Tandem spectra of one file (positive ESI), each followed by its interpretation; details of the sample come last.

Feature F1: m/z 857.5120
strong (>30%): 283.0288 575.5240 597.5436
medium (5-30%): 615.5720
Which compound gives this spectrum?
Tentative composition C43H79NaO13P+. This scan alone may not settle the call. (p = 0.84). It comes off at 920 s.
Peak assignments: m/z 615.5720 C41H75O3+ | m/z 597.5436 C37H73O5+ | m/z 575.5240 C34H71O6+

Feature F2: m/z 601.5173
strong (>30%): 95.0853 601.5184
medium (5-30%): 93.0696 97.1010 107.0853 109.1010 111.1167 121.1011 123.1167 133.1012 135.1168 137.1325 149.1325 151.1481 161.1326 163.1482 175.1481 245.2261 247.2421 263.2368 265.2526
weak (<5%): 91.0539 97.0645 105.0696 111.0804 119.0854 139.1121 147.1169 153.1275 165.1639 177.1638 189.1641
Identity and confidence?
C39H69O4+; most likely C39H70O5 as [M+H-H2O]+. No structure assigned. (p = 0.84). It comes off at 927 s.
Peak assignments: m/z 601.5184 C39H69O4+ (precursor) | m/z 265.2526 C18H33O+ | m/z 263.2368 C18H31O+ | m/z 247.2421 C18H31+ | m/z 245.2261 C18H29+ | m/z 189.1641 C14H21+ | m/z 177.1638 C13H21+ | m/z 175.1481 C13H19+ | m/z 165.1639 C12H21+ | m/z 163.1482 C12H19+ | m/z 161.1326 C12H17+ | m/z 153.1275 C10H17O+ | m/z 151.1481 C11H19+ | m/z 149.1325 C11H17+ | m/z 147.1169 C11H15+ | m/z 139.1121 C9H15O+ | m/z 137.1325 C10H17+ | m/z 135.1168 C10H15+ | m/z 133.1012 C10H13+ | m/z 123.1167 C9H15+ | m/z 121.1011 C9H13+ | m/z 119.0854 C9H11+ | m/z 111.1167 C8H15+ | m/z 111.0804 C7H11O+ | m/z 109.1010 C8H13+ | m/z 107.0853 C8H11+ | m/z 105.0696 C8H9+ | m/z 97.1010 C7H13+ | m/z 97.0645 C6H9O+ | m/z 95.0853 C7H11+ | m/z 93.0696 C7H9+ | m/z 91.0539 C7H7+

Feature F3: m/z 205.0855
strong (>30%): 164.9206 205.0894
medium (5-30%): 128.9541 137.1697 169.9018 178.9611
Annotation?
Likely inorganic or metal-containing ion. This scan alone may not settle the call. (p = 0.78). It comes off at 933 s.

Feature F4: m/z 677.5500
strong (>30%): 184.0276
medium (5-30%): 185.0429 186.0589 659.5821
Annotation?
Likely inorganic or metal-containing ion. This scan alone may not settle the call. (p = 0.70). It comes off at 948 s.

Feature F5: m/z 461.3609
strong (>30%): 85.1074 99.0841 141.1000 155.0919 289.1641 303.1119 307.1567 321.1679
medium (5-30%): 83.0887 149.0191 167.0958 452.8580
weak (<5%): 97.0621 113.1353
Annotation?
Ion formula C29H49O4+; adduct and structure open. This scan alone may not settle the call. Some main peaks are unassigned, so the spectrum may be mixed. It comes off at 953 s.

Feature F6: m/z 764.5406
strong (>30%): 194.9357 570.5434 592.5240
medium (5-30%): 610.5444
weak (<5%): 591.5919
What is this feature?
Tentative composition C40H79NO10P+. This scan alone may not settle the call. (p = 0.71). It comes off at 965 s.
Peak assignments: m/z 570.5434 C35H72NO4+

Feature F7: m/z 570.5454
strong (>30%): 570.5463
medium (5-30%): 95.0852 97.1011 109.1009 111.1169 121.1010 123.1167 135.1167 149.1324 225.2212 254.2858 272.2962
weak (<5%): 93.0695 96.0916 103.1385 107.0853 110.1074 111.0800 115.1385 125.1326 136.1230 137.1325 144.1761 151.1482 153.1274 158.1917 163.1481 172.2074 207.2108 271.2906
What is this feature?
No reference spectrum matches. Formula: undetermined. Low-mass fragments fit 163.1481 C12H19+, 153.1274 C10H17O+, 151.1482 C11H19+, 149.1324 C11H17+, 137.1325 C10H17+, 135.1167 C10H15+, 125.1326 C9H17+, 123.1167 C9H15+, 121.1010 C9H13+, 111.1169 C8H15+, 109.1009 C8H13+, 107.0853 C8H11+, 97.1011 C7H13+, 95.0852 C7H11+, 93.0695 C7H9+. It comes off at 968 s.

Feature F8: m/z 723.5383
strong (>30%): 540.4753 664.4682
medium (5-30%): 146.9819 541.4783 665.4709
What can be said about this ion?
A weak lead: SM 34:2;O2, C39H77N2O6P, [M+Na]+. (p = 0.53). It comes off at 970 s.
Peak assignments: m/z 664.4682 C36H68NNaO6P+ | m/z 146.9819 C2H5NaO4P+

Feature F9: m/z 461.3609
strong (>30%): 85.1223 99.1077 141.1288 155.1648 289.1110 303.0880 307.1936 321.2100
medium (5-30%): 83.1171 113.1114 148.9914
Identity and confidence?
Tentative composition C29H49O4+. This scan alone may not settle the call. Some main peaks are unassigned, so the spectrum may be mixed. It comes off at 973 s.

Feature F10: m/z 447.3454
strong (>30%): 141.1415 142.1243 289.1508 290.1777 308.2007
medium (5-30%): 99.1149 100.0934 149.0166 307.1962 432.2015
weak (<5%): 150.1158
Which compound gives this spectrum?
Tentative composition C28H47O4+. This scan alone may not settle the call. Some main peaks are unassigned, so the spectrum may be mixed. It comes off at 974 s.

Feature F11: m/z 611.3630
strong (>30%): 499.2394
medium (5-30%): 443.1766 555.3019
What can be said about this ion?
Tentative composition C40H52O3P+. (p = 0.66). It comes off at 977 s.
Chance of each structure for C40H51O3P [M+H]+: 0.10 CC(C)(C)c1ccc(OP(Oc2ccc(-c3ccccc3)cc2)Oc2ccc(C(C)(C)C)cc2C(C)(C)C)c(C(C)(C)C)c1 (in silico) | 0.90 not listed
Peak assignments: m/z 555.3019 C36H44O3P+ | m/z 499.2394 C32H36O3P+ | m/z 443.1766 C28H28O3P+

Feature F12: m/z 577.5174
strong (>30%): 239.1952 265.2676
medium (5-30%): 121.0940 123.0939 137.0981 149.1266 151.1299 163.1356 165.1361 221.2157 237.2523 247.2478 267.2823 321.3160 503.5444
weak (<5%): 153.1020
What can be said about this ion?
Tentative composition C37H69O4+. Some main peaks are unassigned, so the spectrum may be mixed. It comes off at 1007 s.

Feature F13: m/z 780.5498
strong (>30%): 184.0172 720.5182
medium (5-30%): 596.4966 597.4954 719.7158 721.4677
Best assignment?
Tentative composition C44H79NO8P+. It comes off at 1017 s.

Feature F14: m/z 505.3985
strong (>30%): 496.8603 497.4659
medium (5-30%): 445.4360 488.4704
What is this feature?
Tentative composition C30H53N2O4+. This scan alone may not settle the call. Some main peaks are unassigned, so the spectrum may be mixed. It comes off at 1019 s.

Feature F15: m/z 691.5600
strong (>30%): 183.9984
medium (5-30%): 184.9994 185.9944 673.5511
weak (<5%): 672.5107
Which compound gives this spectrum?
Likely inorganic or metal-containing ion. This scan alone may not settle the call. (p = 0.58). It comes off at 1020 s.

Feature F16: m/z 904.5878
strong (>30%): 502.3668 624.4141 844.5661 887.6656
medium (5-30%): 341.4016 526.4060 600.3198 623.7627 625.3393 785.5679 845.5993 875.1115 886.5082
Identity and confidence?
Tentative composition C47H87NO13P+. (p = 0.59). It comes off at 1027 s.
Peak assignments: m/z 844.5661 C45H83NO11P+ | m/z 785.5679 C44H82O9P+ | m/z 624.4141 C35H61O7P+• | m/z 502.3668 C27H53NO5P+

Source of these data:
Mass spectrometer: LTQ Velos ETD
Study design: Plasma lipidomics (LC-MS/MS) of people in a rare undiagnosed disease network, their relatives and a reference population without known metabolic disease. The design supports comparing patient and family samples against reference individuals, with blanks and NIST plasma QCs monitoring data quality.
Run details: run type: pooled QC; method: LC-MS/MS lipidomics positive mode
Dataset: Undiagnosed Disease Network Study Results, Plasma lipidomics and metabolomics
